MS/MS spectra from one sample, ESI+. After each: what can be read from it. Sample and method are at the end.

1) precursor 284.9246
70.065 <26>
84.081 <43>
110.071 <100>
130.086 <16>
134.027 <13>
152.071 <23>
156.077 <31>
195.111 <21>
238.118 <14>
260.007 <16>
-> By mass alone: 84.081 C5H10N+, 70.065 C4H8N+. Possible markers: 84.081 (lysine or pipecolate immonium), 70.065 (proline immonium). Retention time: 16 s.

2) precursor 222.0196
70.065 <2> C4H8N+
72.081 <8> C4H10N+
84.081 <2> C5H10N+
86.096 <15> C5H12N+
98.975 <2> H3O4S+
131.001 <2>
149.012 <3>
162.946 <19> C2H4KO4S+ (C3H9N lost)
184.012 <3>
222.019 <100> precursor
-> Tentatively choline sulfate, C[N+](C)(C)CCOS(=O)(=O)[O-] (C5H13NO4S, [M+K]+). This scan alone may not settle the call. Retention time: 17 s.
Candidates for C5H13NO4S [M+K]+, with the chance of each: 0.70 choline sulfate, C[N+](C)(C)CCOS(=O)(=O)[O-]; 0.30 not listed

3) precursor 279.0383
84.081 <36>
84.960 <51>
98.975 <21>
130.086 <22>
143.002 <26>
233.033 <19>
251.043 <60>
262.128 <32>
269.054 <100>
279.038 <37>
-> Losses from the precursor: CO to 251.043, CH2O2 to 233.033, C6H12O6 to 98.975. By mass alone: 130.086 C6H12NO2+, 84.081 C5H10N+. Possible markers: 84.081 (lysine or pipecolate immonium). Retention time: 19 s.

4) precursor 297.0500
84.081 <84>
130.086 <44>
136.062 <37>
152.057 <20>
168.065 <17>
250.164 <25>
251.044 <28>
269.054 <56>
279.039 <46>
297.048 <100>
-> Losses from the precursor: H2O to 279.039, CO to 269.054, CH2O2 to 251.044. By mass alone: 136.062 C5H6N5+, 130.086 C6H12NO2+, 84.081 C5H10N+. Possible markers: 136.062 (protonated adenine), 84.081 (lysine or pipecolate immonium). Retention time: 20 s.

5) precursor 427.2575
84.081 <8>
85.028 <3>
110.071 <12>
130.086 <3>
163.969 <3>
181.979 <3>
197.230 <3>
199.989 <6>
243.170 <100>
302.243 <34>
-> By mass alone: 110.071 C5H8N3+, 84.081 C5H10N+. Retention time: 20 s.

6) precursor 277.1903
84.081 <22> C5H10N+
85.028 <7> C4H5O2+
86.096 <6> C5H12N+
107.049 <14> C7H7O+
130.086 <10> C6H12NO2+
149.060 <6> C9H9O2+
206.117 <100> C12H16NO2+ (C4H9N lost)
230.139 <9>
258.132 <6>
277.190 <69> precursor
-> Ion formula probably C16H25N2O2+. Retention time: 24 s.

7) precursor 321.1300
70.065 <13> C4H8N+
84.081 <45> C5H10N+
98.096 <100> C6H12N+
116.071 <11> C5H10NO2+
130.086 <22> C6H12NO2+
147.113 <12> C6H15N2O2+
158.081 <26> C7H12NO3+
178.072 <14> C6H12NO5+
206.117 <21>
303.119 <12> C12H19N2O7+ (H2O lost)
-> Likely formula C12H20N2O8 ([M+H]+, ion C12H21N2O8+). Likely class: Carboxylic acids and derivatives. Retention time: 25 s.
Candidates for C12H20N2O8 [M+H]+, with the chance of each: 0.13 Mugineic acid, O=C(O)C(O)CCNC(C(=O)O)C(O)CN1CCC1C(=O)O; 0.87 not listed

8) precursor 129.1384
55.935 <25>
58.066 <12> C3H8N+ (C4H9N lost)
72.081 <7> C4H10N+ (C3H7N lost)
82.065 <8>
84.044 <65>
84.081 <83> C5H10N+ (C2H7N lost)
88.968 <7>
97.008 <6>
112.112 <100> C7H14N+ (NH3 lost)
129.138 <57> precursor
-> Likely formula C7H16N2 ([M+H]+, ion C7H17N2+). Retention time: 27 s.
Candidates for C7H16N2 [M+H]+, with the chance of each: 0.28 3-pyrrolidin-1-ylpropan-1-amine, NCCCN1CCCC1; 0.04 3-(butylideneamino)propan-1-amine, CCCC=NCCCN; 0.68 not listed

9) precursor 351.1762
70.065 <34> C4H8N+
84.081 <31> C5H10N+
86.097 <29> C5H12N+
98.096 <38> C6H12N+
110.071 <23>
156.077 <22>
164.107 <30> C10H14NO+
206.118 <24> C12H16NO2+
267.133 <100> C13H19N2O4+ (CH8O4 lost)
315.155 <34> C14H23N2O6+ (2 H2O lost)
-> Likely formula C14H26N2O8 ([M+H]+, ion C14H27N2O8+). This scan alone may not settle the call. Retention time: 27 s.

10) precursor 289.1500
70.065 <82> C4H8N+
84.081 <73> C5H10N+
85.028 <100> C4H5O2+
86.097 <33> C5H12N+
99.044 <33> C5H7O2+
100.076 <31> C5H10NO+
116.070 <31> C5H10NO2+
127.039 <39> C6H7O3+
175.119 <67> C6H15N4O2+
289.150 <68> precursor
-> Ion formula probably C11H21N4O5+. Another ion of the same compound would help confirm this. Retention time: 28 s.

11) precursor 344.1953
70.065 <76> C4H8N+
84.081 <28> C5H10N+
100.076 <22> C5H10NO+
110.071 <17> C5H8N3+
116.070 <48> C5H10NO2+
129.102 <15> C6H13N2O+
142.097 <32> C6H12N3O+
211.108 <23> C10H15N2O3+
285.144 <18> C13H21N2O5+ (CH5N3 lost)
344.193 <100> precursor
-> Ion formula probably C14H26N5O5+. Retention time: 28 s.

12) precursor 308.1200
72.081 <7> C4H10N+
84.081 <27> C5H10N+
102.091 <6> C5H12NO+
132.084 <52>
133.087 <5>
180.063 <16> C7H11NNaO3+
236.127 <8>
237.084 <55> C9H14N2NaO4+ (C3H5NO lost)
291.094 <5>
308.121 <100> precursor
-> Ion formula probably C12H19N3NaO5+. This scan alone may not settle the call. Retention time: 30 s.

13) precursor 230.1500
70.065 <18> C4H8N+
84.081 <12> C5H10N+
86.060 <11> C4H8NO+
87.044 <21> C4H7O2+
100.076 <15> C5H10NO+
102.091 <24> C5H12NO+
104.070 <10> C4H10NO2+
146.092 <62> C5H12N3O2+ (C5H8O lost)
184.096 <10> C9H14NO3+ (CH6N2 lost)
230.150 <100> precursor
-> Ion formula probably C10H20N3O3+. Retention time: 35 s.

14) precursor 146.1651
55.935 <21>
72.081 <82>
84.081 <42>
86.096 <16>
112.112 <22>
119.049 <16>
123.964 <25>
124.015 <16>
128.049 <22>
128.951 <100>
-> The ion is C7H20N3+. Retention time: 49 s.

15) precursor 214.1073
69.070 <31> C5H9+
70.065 <10> C4H8N+
84.960 <25>
86.096 <20> C5H12N+
100.039 <100> C4H6NO2+
141.000 <7>
158.928 <9>
168.081 <9>
168.102 <25> C9H14NO2+ (CH2O2 lost)
176.937 <20>
-> Likely formula C10H15NO4 ([M+H]+, ion C10H16NO4+). This scan alone may not settle the call. Retention time: 121 s.

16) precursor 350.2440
84.081 <2>
100.076 <1>
107.049 <11> C7H7O+
128.107 <7> C7H14NO+
142.938 <2>
149.059 <7> C9H9O2+
206.117 <100> C12H16NO2+
207.121 <5>
330.335 <1>
350.244 <69> precursor
-> Likely formula C19H31N3O3 ([M+H]+, ion C19H32N3O3+). Retention time: 129 s.
Candidates for C19H31N3O3 [M+H]+, with the chance of each: 0.17 CCC(=O)NCCCCNCCCNC(=O)CCc1ccc(O)cc1 (in silico); 0.83 not listed

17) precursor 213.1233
70.065 <100> C4H8N+
71.069 <1>
86.096 <2>
88.076 <2>
116.070 <23> C5H10NO2+ (C5H7NO lost)
125.061 <1>
168.080 <2>
213.123 <27> precursor
-> Tentatively Pro-Pro, O=C(O)C1CCCN1C(=O)C1CCCN1 or a related isomer (C10H16N2O3, [M+H]+). Retention time: 134 s.
Candidates for C10H16N2O3 [M+H]+, with the chance of each: 0.43 Pro-Pro, O=C(O)C1CCCN1C(=O)C1CCCN1; 0.57 not listed

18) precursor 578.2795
138.052 <8> C5H9NNaO2+
239.101 <7> C9H13N5O3+•
267.095 <8> C10H16N2NaO5+
294.141 <7>
334.174 <9> C15H25N3NaO4+
338.169 <19> C14H25N3NaO5+
384.172 <7> C12H26N5O9+
437.201 <7> C18H30N4NaO7+
481.226 <24> C20H34N4NaO8+ (C5H7NO lost)
578.279 <100> precursor
-> Likely formula C25H41N5O9 ([M+Na]+, ion C25H41N5NaO9+). Retention time: 134 s.

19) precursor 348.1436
70.066 <3>
86.097 <5> C5H12N+
136.076 <4>
137.060 <3>
152.071 <17> C8H10NO2+
192.066 <12> C10H10NO3+
312.124 <11> C18H18NO4+ (2 H2O lost)
330.133 <100> C18H20NO5+ (H2O lost)
331.138 <11>
348.144 <72> precursor
-> Likely formula C18H21NO6 ([M+H]+, ion C18H22NO6+). Retention time: 141 s.

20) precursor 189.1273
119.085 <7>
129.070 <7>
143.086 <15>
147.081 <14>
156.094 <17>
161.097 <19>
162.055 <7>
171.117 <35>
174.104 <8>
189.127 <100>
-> Losses from the precursor: H2O to 171.117, C2H4 to 161.097, C3H6 to 147.081, C2H6O to 143.086. By mass alone: 171.117 C13H15+, 129.070 C10H9+, 119.085 C9H11+. Retention time: 146 s.

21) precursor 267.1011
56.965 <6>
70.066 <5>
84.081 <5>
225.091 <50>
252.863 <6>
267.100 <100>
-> Losses from the precursor: C2H2O to 225.091. By mass alone: 84.081 C5H10N+. Retention time: 150 s.

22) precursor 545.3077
70.065 <26> C4H8N+
98.060 <4>
116.071 <10> C5H10NO2+
123.055 <22> C6H7N2O+
126.055 <11> C6H8NO2+
195.113 <6> C10H15N2O2+
213.123 <62> C10H17N2O3+
236.139 <5> C12H18N3O2+
310.175 <100> C15H24N3O4+
311.177 <4>
-> Ion formula probably C27H41N6O6+. Retention time: 154 s.

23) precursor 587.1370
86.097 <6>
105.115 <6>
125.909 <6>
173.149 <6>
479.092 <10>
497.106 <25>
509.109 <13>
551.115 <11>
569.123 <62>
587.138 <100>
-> The ion is C26H28NaO14+. Another ion of the same compound would help confirm this. Retention time: 160 s.

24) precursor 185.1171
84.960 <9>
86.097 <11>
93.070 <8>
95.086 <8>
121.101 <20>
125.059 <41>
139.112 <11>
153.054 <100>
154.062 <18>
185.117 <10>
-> Losses from the precursor: CH2O2 to 139.112, CH2O2 + H2O to 121.101. By mass alone: 139.112 C9H15O+, 125.059 C7H9O2+, 121.101 C9H13+, 95.086 C7H11+, 93.070 C7H9+. Retention time: 162 s.

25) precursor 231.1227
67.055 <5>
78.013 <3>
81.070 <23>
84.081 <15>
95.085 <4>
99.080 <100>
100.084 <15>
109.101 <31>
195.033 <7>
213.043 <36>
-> Losses from the precursor: C5H8O4 to 99.080. By mass alone: 109.101 C8H13+, 99.080 C6H11O+, 84.081 C5H10N+, 81.070 C6H9+, 67.055 C5H7+. Possible markers: 84.081 (lysine or pipecolate immonium). Retention time: 162 s.

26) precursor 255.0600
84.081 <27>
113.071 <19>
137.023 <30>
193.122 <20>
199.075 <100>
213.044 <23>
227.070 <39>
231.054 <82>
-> By mass alone: 113.071 C5H9N2O+. Retention time: 163 s.

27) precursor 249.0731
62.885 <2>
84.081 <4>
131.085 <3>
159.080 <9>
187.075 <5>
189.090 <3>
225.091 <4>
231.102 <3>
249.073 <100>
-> By mass alone: 84.081 C5H10N+. Possible markers: 84.081 (lysine or pipecolate immonium). Retention time: 166 s.

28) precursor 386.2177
60.081 <6> C3H10N+
81.034 <11> C5H5O+
85.029 <32> C4H5O2+
119.085 <28> C9H11+
137.096 <14> C9H13O+
147.080 <37> C10H11O+
165.091 <15> C10H13O2+
189.091 <5> C12H13O2+
291.123 <6> C16H19O5+ (C3H13NO2 lost)
386.216 <100> precursor
-> Likely formula C19H31NO7 ([M+H]+, ion C19H32NO7+). Likely class: Fatty Acyls. Retention time: 174 s.

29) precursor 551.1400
137.060 <44> C8H9O2+
151.039 <17> C8H7O3+
167.071 <5> C9H11O3+
179.071 <26> C10H11O3+
181.050 <100> C9H9O4+
188.910 <3>
263.915 <3>
325.104 <5>
332.711 <3>
341.941 <3>
-> Likely formula C25H26O14 ([M+H]+, ion C25H27O14+). Retention time: 175 s.

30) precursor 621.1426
181.049 <100> C9H9O4+
203.031 <53> C9H8NaO4+
211.013 <5>
225.266 <5>
233.026 <6> C6H10NaO8+
249.072 <23>
423.089 <28> C17H20NaO11+
441.100 <29> C17H22NaO12+
578.238 <5>
621.143 <28> precursor
-> Ion formula probably C26H30NaO16+. Retention time: 177 s.

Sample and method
Sample origin: Mus musculus
Instrument: Q Exactive
Strain: C57BL/6N
Latitude and longitude as deposited: 42.06 N, 87.67 W
Material: stool
Extract: methanol-water (1:1)
Sleep: ad libitum
Method: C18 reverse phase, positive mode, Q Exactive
Treatment: MV
Time: pre sleep deprivation
Dataset: ONR Primary - Stool
Keywords: sleep, GNPS, ONR, Stool, Metabolomics
Accession: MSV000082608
